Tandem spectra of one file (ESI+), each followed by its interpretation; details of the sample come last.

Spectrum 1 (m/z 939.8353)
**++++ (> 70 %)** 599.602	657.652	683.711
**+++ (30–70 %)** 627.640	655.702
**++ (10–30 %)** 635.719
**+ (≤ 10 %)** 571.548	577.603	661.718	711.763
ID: Composition C59H112NaO6+; not identified further. A better scan would help confirm this. Retention 30.4 min.

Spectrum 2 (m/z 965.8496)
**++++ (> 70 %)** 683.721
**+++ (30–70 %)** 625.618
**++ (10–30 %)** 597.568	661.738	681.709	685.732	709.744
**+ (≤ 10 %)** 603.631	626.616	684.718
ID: Composition C61H114NaO6+; not identified further. A better scan would help confirm this. Retention 30.4 min.

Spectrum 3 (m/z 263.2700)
**++++ (> 70 %)** 132.138 [C7H18NO+]
**+ (≤ 10 %)** 104.992	146.154
ID: Ion formula probably C14H35N2O2+. Estimated probability 0.74. Retention 30.3 min.

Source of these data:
Source: Homo sapiens
Acquired on: LTQ Velos ETD
Sample: method: LC-MS/MS lipidomics, positive mode; material: blood plasma
Dataset: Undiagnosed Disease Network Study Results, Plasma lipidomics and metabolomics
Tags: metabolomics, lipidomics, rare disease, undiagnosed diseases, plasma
